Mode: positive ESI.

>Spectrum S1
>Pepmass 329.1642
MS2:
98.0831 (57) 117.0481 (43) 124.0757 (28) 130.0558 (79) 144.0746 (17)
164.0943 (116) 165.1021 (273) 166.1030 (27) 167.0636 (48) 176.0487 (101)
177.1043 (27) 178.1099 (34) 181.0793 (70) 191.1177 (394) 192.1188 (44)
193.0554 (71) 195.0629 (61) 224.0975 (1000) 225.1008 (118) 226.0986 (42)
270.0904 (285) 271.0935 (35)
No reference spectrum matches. Candidate ion formulas, none certain: C14H25N4O3S+ 0.22. Precursor loses C3H9N to 270.0904. Fragments with one fitting formula: 165.1021 C9H13N2O+.

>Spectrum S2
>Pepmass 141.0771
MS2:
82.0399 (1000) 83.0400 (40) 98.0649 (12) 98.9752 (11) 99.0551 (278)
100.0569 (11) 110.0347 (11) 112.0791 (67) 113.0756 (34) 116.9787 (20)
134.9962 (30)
Ion C5H9N4O+, likely [M+H]+ of C5H8N4O; structure open.
Peak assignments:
99.0551 C4H7N2O+
82.0399 C3H4N3+

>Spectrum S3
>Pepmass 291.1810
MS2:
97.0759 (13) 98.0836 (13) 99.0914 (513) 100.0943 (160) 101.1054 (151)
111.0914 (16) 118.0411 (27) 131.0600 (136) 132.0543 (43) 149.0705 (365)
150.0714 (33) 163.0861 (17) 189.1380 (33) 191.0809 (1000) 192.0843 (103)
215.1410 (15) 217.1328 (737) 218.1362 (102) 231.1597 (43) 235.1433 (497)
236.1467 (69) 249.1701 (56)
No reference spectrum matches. Candidate ion formulas, none certain: C15H23N4O2+ 0.27. Fragments with one fitting formula: 131.0600 C8H7N2+, 99.0914 C5H11N2+.

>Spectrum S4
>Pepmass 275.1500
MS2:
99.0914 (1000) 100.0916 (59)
Ion formula probably C14H19N4O2+.
Peak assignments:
99.0914 C5H11N2+
Chance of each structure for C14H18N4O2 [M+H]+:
COc1ccc(-c2noc(CN3CCNCC3)n2)cc1, p=37%
none of these, p=63%

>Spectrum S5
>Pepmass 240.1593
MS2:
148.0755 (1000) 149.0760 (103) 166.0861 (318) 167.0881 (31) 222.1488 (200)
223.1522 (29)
Best structure, with high confidence: Salbutamol, CC(C)(C)NCC(O)c1ccc(O)c(CO)c1 (C13H21NO3, [M+H]+). Much of the strong signal is not assigned to this ion.

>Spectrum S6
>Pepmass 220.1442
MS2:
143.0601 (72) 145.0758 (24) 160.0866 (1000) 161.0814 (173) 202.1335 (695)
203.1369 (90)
[M+H]+ of C12H17N3O; best candidate, uncertain: Cimaterol, CC(C)NCC(O)c1ccc(N)c(C#N)c1.
Peak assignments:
202.1335 C12H16N3+
160.0866 C9H10N3+
143.0601 C9H7N2+
Chance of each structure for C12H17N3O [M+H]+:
Cimaterol, CC(C)NCC(O)c1ccc(N)c(C#N)c1, p=66%
1-(3H-benzimidazol-5-yl)-2-(propan-2-ylamino)ethanol, CC(C)NCC(O)c1ccc2nc[nH]c2c1, p=5%
none of these, p=29%

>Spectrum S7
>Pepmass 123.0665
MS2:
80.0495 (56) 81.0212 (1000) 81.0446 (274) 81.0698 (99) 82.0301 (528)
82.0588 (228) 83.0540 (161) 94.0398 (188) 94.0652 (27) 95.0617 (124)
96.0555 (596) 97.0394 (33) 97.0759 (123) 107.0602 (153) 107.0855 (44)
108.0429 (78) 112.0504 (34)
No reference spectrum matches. No confident formula. Precursor loses HCN to 96.0555. Fragments with one fitting formula: 96.0555 C4H6N3+, 94.0398 C4H4N3+, 81.0698 C6H9+, 81.0446 C4H5N2+, 80.0495 C5H6N+.

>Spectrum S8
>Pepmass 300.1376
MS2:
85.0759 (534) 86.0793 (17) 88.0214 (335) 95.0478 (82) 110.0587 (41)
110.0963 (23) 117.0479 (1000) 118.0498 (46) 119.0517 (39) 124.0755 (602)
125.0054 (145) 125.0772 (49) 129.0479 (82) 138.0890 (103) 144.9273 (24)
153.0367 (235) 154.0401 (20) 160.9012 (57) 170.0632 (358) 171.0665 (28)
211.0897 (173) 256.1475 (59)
Ion C13H22N3O3S+, likely [M+H]+ of C13H21N3O3S; structure open.
Peak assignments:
256.1475 C12H22N3OS+
211.0897 C10H15N2OS+
170.0632 C8H12NOS+
153.0367 C8H9OS+
129.0479 C5H9N2S+
125.0054 C6H5OS+
124.0755 C7H10NO+
117.0479 C4H9N2S+
88.0214 C3H6NS+
85.0759 C4H9N2+

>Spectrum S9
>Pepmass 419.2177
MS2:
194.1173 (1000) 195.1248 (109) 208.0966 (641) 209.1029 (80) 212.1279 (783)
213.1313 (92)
Ion C22H31N2O6+, likely [M+H]+ of C22H30N2O6; structure open.
Peak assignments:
212.1279 C11H18NO3+
208.0966 C11H14NO3+
195.1248 C11H17NO2+•
194.1173 C11H16NO2+
Chance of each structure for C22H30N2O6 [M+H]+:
COCCNC(=O)COc1ccc(OCCNCC(O)COc2ccccc2)cc1, p=29%
none of these, p=71%

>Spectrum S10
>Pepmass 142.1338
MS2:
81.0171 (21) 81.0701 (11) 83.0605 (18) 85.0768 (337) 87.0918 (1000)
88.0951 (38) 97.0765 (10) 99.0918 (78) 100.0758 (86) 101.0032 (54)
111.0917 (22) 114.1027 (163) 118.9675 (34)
Ion C7H16N3+, likely [M+H]+ of C7H15N3; structure open.
Peak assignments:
114.1027 C5H12N3+
99.0918 C5H11N2+
87.0918 C4H11N2+
85.0768 C4H9N2+
Chance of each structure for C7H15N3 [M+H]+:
1-(azetidin-2-yl)piperazine, C1CN(C2CCN2)CCN1, p=9%
1-piperazin-1-ylpropan-1-imine, CCC(=N)N1CCNCC1, p=3%
none of these, p=88%

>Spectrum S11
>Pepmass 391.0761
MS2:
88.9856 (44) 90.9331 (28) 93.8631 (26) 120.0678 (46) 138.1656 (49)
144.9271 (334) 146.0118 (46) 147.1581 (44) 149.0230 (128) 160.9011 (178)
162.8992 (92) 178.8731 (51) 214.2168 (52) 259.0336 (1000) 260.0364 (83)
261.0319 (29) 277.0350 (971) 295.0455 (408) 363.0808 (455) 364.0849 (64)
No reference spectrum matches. No confident formula. Precursor loses CO to 363.0808, C5H8O4 to 259.0336.

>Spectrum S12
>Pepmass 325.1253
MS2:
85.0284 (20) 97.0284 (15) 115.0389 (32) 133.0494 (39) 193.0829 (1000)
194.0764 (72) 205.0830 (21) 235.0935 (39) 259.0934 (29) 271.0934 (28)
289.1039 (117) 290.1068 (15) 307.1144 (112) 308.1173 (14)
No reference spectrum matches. Candidate ion formulas, none certain: C14H22NaO7+ 0.56. Top candidate: [M+Na]+ of C14H22O7. Assuming C14H22NaO7+: main product ions: 307.1144 C14H20NaO6+, 193.0829 C9H14NaO3+. Precursor loses H2O to 307.1144, 2 H2O to 289.1039, C5H8O4 to 193.0829.

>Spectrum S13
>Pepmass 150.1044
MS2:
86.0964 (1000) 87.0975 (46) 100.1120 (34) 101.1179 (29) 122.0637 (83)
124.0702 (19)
Ion C7H17ClN+, likely [M+H]+ of C7H16ClN; structure open.
Peak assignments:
86.0964 C5H12N+

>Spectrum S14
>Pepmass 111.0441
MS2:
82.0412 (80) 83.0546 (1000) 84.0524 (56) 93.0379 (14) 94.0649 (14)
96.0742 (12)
Ion C6H7O2+, likely [M+H]+ of C6H6O2; structure open. Much of the strong signal is not assigned to this ion.

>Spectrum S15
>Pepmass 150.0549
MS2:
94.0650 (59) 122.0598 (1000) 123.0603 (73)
Ion C8H8NO2+, likely [M+H]+ of C8H7NO2; structure open.
Peak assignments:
122.0598 C7H8NO+
94.0650 C6H8N+
Chance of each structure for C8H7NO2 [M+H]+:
4,7-dihydro-1H-indole-2,3-dione, O=C1NC2=C(CC=CC2)C1=O, p=14%
2H-1,4-Benzoxazin-3(4H)-one, O=C1COc2ccccc2N1, p=10%
5-Hydroxyoxindole, O=C1Cc2cc(O)ccc2N1, p=3%
none of these, p=73%
